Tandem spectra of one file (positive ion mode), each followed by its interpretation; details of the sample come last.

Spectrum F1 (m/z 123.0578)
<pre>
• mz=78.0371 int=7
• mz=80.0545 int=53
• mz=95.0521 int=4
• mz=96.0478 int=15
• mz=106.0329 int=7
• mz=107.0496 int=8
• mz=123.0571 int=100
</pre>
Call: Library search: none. Formula: undetermined. Mass differences fit HCN to 96.0478, CH3NO to 78.0371. tR 2.7 min.

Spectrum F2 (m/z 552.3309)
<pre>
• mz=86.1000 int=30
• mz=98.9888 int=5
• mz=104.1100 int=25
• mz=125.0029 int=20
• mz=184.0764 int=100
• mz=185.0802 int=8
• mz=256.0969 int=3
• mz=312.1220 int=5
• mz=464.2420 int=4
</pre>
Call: A weak lead: PC 18:1;O, C26H50NO9P, [M+H]+. Confidence 0.72. tR 2.7 min.
Peaks:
  312.1220 = C11H23NO7P+

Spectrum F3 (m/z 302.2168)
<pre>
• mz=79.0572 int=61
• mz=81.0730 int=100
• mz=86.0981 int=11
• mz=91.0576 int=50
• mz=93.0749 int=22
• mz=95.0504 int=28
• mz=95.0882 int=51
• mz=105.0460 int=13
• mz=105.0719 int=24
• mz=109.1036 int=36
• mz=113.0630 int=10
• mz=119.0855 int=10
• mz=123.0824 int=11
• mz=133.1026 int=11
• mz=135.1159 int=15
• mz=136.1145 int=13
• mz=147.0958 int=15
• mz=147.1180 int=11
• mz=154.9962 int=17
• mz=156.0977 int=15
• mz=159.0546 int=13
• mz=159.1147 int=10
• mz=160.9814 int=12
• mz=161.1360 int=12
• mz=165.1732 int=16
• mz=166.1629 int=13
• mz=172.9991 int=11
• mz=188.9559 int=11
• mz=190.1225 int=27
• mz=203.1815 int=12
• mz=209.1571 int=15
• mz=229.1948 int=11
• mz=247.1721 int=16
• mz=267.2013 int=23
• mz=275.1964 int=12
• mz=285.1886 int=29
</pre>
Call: Tentative composition C13H28N5O3+. This spectrum alone may not be enough to confirm it. Much of the strong signal is not assigned to this ion. tR 2.7 min.

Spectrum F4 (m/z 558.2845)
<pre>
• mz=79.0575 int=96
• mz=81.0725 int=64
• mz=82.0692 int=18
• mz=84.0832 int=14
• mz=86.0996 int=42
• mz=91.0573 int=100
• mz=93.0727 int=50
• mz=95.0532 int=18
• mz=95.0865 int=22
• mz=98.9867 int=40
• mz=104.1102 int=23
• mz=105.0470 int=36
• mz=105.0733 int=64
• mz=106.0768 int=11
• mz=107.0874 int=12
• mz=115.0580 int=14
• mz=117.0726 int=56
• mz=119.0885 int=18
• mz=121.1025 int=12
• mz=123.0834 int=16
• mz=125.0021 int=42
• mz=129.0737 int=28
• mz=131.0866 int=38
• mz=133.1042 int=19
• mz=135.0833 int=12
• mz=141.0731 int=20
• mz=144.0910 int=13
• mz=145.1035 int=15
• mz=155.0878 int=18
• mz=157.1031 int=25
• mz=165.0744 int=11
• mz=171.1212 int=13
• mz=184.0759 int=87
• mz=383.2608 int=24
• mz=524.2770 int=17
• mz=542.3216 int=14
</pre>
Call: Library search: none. Formula: undetermined. Small ions: 131.0866 C10H11+, 121.1025 C9H13+, 95.0865 C7H11+. tR 2.7 min.

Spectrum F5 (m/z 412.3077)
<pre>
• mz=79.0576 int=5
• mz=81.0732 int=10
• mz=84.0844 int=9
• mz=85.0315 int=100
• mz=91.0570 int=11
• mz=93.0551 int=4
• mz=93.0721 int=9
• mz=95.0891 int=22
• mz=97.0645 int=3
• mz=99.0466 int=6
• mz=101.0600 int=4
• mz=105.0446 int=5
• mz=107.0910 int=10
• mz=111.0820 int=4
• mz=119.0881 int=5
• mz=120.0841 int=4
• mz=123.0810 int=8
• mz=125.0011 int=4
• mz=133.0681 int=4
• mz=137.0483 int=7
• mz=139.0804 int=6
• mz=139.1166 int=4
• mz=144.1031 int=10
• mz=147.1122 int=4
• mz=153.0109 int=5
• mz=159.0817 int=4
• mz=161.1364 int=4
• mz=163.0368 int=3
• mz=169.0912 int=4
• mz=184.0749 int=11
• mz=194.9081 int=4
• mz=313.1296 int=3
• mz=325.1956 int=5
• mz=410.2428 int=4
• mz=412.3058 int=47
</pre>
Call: The ion is C23H42NO5+. A better scan would help confirm this. Much of the strong signal is not assigned to this ion. tR 2.7 min.

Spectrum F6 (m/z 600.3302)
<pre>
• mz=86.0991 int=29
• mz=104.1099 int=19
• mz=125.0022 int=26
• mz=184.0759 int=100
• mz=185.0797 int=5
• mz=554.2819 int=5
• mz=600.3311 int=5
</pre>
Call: Ion C30H51NO9P+, likely [M+H]+ of C30H50NO9P; structure open. Likely class: Glycerophospholipids. Confidence 0.72. tR 2.6 min.

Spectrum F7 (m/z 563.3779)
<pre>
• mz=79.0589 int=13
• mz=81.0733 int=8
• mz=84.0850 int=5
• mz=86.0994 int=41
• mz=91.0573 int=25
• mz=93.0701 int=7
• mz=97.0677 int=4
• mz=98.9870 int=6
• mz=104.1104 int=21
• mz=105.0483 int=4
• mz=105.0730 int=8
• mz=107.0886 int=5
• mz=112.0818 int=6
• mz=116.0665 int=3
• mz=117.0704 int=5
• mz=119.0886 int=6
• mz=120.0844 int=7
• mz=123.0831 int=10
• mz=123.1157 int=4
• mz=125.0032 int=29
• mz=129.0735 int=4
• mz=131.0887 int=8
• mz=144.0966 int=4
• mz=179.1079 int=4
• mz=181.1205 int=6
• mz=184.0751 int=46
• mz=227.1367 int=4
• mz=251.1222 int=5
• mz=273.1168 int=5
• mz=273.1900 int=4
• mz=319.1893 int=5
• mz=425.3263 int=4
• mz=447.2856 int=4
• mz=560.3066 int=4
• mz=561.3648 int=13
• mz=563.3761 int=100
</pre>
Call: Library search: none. Formula: undetermined. Small ions: 117.0704 C9H9+, 93.0701 C7H9+. tR 2.7 min.

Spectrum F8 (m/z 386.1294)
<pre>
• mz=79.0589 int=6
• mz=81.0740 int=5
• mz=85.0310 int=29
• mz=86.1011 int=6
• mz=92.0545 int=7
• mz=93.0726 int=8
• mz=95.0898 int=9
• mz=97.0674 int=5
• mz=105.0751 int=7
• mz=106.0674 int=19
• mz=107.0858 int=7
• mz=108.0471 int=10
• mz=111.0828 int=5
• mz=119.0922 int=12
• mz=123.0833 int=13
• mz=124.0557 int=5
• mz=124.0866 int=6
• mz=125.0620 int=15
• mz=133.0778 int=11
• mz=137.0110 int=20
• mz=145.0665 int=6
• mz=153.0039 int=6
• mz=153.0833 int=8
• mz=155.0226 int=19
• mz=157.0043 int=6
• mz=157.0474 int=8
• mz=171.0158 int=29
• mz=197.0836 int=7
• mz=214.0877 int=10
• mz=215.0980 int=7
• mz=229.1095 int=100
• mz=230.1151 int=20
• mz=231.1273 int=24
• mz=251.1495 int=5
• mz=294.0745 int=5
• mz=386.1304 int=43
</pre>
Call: Ion C18H20N5O3S+, likely [M+H]+ of C18H19N5O3S; structure open. Confidence 0.72. tR 2.7 min.
Peaks:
  106.0674 = C4H12NS+
  107.0858 = C8H11+
  108.0471 = C3H10NOS+
  153.0039 = C4HN4O3+
  214.0877 = C13H12NO2+
  229.1095 = C12H13N4O+
  386.1304 = C18H20N5O3S+ (precursor)

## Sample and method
Organism: Mus musculus
Mass spectrometer: maXis
Preparation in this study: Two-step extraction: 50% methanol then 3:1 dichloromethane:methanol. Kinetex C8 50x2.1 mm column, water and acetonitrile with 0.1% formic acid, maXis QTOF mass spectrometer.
Health: uninfected control
Material: heart tissue
Study: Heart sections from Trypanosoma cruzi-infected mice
